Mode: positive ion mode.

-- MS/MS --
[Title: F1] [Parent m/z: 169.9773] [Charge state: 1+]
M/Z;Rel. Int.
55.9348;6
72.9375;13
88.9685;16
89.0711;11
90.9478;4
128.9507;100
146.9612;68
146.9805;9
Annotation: Reads as inorganic or metal-containing ion. Estimated probability 0.80. Retention time: 250 s.

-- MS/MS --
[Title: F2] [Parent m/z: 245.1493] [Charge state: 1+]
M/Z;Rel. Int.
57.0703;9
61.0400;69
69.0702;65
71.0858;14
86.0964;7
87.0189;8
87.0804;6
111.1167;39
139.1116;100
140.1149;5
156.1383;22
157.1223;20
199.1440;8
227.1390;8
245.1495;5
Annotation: [M+H]+ of C11H20N2O4; best candidate, uncertain: 2-(carbamoylcarbamoyl)-2-ethyl-3-methylhexanoic acid, CCCC(C)C(CC)(C(=O)O)C(=O)NC(N)=O. Class: Carboxylic acids and derivatives. Estimated probability 0.67. Retention time: 251 s.
Ranked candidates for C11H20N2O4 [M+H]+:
  2-(carbamoylcarbamoyl)-2-ethyl-3-methylhexanoic acid, CCCC(C)C(CC)(C(=O)O)C(=O)NC(N)=O 0.67
  something else 0.33
Annotated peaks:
  57.0703 = C4H9+ (loss of C7H12N2O4)
  69.0702 = C5H9+ (loss of C6H12N2O4)
  71.0858 = C5H11+ (loss of C6H10N2O4)
  86.0964 = C5H12N+ (loss of C6H9NO4)
  87.0189 = C2H3N2O2+ (loss of C9H18O2)
  87.0804 = C5H11O+ (loss of C6H10N2O3)
  111.1167 = C8H15+ (loss of C3H6N2O4)
  139.1116 = C9H15O+ (loss of C2H6N2O3)
  156.1383 = C9H18NO+ (loss of C2H3NO3)
  157.1223 = C9H17O2+ (loss of C2H4N2O2)
  199.1440 = C10H19N2O2+ (loss of CH2O2)
  227.1390 = C11H19N2O3+ (loss of H2O)
  245.1495 = C11H21N2O4+ (precursor)

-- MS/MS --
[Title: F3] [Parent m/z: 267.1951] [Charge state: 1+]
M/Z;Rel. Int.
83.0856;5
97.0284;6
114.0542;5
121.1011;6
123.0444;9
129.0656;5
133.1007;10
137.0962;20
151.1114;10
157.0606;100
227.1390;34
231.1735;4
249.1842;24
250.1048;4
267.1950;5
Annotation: Tentative composition C16H27O3+. Some main peaks are unassigned, so the spectrum may be mixed. Retention time: 267 s.

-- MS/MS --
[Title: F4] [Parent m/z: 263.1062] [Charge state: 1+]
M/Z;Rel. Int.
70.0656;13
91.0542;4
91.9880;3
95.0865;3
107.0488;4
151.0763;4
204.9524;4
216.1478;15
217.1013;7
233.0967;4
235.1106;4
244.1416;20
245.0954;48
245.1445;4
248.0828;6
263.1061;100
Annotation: Mass differences fit H2O to 245.0954, CH2O2 to 217.1013. Small ions: 91.0542 C7H7+, 70.0656 C4H8N+. Often a marker: 70.0656 (proline immonium); isomers are possible. No confident formula. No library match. Retention time: 256 s.

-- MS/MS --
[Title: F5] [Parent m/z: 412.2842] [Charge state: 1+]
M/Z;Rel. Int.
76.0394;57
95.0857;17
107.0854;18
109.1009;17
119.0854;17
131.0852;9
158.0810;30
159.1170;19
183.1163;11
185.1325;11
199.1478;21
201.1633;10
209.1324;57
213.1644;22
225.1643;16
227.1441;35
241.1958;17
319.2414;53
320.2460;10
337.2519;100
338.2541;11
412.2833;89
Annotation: C26H38NO3+; most likely C26H41NO5 as [M+H-2H2O]+. No structure assigned. Class: Steroids and steroid derivatives. Estimated probability 0.90. Retention time: 269 s.
Annotated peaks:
  76.0394 = C2H6NO2+
  95.0857 = C7H11+
  107.0854 = C8H11+
  109.1009 = C8H13+
  119.0854 = C9H11+
  131.0852 = C10H11+
  158.0810 = C7H12NO3+
  159.1170 = C12H15+
  183.1163 = C14H15+
  185.1325 = C14H17+
  199.1478 = C15H19+
  201.1633 = C15H21+
  209.1324 = C16H17+
  213.1644 = C16H21+ (loss of C10H17NO3)
  225.1643 = C17H21+ (loss of C9H17NO3)
  241.1958 = C18H25+ (loss of C8H13NO3)
  319.2414 = C24H31+ (loss of C2H7NO3)
  337.2519 = C24H33O+ (loss of C2H5NO2)
  412.2833 = C26H38NO3+ (precursor)

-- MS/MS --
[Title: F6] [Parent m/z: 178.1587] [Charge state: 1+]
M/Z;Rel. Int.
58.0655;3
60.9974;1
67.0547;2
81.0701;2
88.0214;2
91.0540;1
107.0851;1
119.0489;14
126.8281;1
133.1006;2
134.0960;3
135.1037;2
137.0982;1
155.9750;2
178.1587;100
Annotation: Tentative composition C12H20N+. Retention time: 263 s.

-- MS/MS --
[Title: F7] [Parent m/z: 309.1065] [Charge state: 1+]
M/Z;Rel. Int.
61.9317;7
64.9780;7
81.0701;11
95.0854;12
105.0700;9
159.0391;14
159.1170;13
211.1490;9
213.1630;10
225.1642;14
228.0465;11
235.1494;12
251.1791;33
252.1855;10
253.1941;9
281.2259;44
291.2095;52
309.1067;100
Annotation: Small ions: 105.0700 C8H9+, 95.0854 C7H11+, 81.0701 C6H9+. No confident formula. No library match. Retention time: 241 s.

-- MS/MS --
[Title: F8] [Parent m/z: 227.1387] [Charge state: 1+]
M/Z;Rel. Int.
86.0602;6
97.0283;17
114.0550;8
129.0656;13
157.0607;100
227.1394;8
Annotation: Likely pentobarbital, CCCC(C)C1(CC)C(=O)NC(=O)NC1=O (C11H18N2O3, [M+H]+). Class: Azolidines. Estimated probability 0.74. Retention time: 269 s.
Ranked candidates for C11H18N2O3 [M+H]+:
  pentobarbital, CCCC(C)C1(CC)C(=O)NC(=O)NC1=O 0.74
  something else 0.26
Annotated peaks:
  86.0602 = C4H8NO+ (loss of C7H11NO2)
  97.0283 = C5H5O2+ (loss of C6H14N2O)
  114.0550 = C5H8NO2+ (loss of C6H11NO)
  129.0656 = C5H9N2O2+ (loss of C6H10O)
  157.0607 = C6H9N2O3+ from *C1(CC)C(=O)NC(=O)NC1=O
  227.1394 = C11H19N2O3+ (precursor)

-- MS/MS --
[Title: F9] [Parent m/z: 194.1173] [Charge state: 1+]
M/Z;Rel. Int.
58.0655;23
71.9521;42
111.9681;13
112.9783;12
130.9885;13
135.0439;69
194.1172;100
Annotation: C11H16NO2+; most likely C11H16NO2 as [M]+. No structure assigned. Estimated probability 0.81. Retention time: 261 s.
Ranked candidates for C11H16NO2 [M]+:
  (4-carboxyphenyl)methyl-trimethylazanium, C[N+](C)(C)Cc1ccc(C(=O)O)cc1 0.48
  (3-carboxyphenyl)methyl-trimethylazanium, C[N+](C)(C)Cc1cccc(C(=O)O)c1 0.03
  something else 0.49
Annotated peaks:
  58.0655 = C3H8N+ (loss of C8H8O2)
  135.0439 = C8H7O2+ (loss of C3H9N)
  194.1172 = C11H16NO2+ (precursor)

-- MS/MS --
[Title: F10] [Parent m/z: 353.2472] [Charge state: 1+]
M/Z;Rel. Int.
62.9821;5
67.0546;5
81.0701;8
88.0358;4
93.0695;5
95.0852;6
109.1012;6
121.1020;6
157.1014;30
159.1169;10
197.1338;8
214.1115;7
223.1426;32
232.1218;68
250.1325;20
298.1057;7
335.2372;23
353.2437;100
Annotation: Mass differences fit H2O to 335.2372. Small ions: 159.1169 C12H15+, 157.1014 C12H13+, 109.1012 C8H13+, 95.0852 C7H11+, 93.0695 C7H9+, 81.0701 C6H9+, 67.0546 C5H7+. No confident formula. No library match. Retention time: 252 s.

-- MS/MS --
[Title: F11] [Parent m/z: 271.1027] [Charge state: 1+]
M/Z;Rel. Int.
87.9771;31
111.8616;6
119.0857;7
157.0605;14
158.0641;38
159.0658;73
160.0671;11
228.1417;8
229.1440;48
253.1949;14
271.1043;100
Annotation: Small ions: 157.0605 C6H9N2O3+. No confident formula. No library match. Retention time: 238 s.

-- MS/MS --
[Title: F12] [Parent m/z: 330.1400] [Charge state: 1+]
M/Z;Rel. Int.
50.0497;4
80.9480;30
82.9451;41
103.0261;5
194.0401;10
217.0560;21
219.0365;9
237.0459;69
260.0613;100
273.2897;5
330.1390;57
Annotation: Composition C12H20N5O6+; not identified further. This ion alone may not settle the call. Retention time: 241 s.

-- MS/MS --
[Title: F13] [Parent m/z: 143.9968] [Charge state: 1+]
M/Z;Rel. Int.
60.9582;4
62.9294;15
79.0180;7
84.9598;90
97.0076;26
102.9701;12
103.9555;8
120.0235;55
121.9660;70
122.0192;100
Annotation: Reads as inorganic or metal-containing ion. This scan alone may not settle the call. Estimated probability 0.78. Retention time: 245 s.

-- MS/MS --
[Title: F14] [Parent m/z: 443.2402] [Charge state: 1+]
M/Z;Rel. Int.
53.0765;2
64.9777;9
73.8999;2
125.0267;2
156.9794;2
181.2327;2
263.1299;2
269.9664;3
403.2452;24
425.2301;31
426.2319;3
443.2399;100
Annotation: Composition C24H36NaO6+; not identified further. This scan alone may not settle the call. Estimated probability 0.94. Retention time: 237 s.
Annotated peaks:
  425.2301 = C24H34NaO5+ (loss of H2O)
  443.2399 = C24H36NaO6+ (precursor)

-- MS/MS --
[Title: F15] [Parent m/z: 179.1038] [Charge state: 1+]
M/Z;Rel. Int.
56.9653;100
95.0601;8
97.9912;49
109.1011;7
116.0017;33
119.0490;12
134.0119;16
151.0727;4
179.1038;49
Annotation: Tentative composition C9H16NaO2+. This ion alone may not settle the call. Some main peaks are unassigned, so the spectrum may be mixed. Retention time: 247 s.

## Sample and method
Organism: Rattus
Instrument: Q Exactive
Preparation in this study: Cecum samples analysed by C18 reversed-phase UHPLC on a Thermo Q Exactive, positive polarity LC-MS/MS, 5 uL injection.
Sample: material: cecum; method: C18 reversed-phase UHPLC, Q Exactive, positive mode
Dataset: SEED - Rat Cecum
Keywords: SEED, CMI, rat, cecum
Accession: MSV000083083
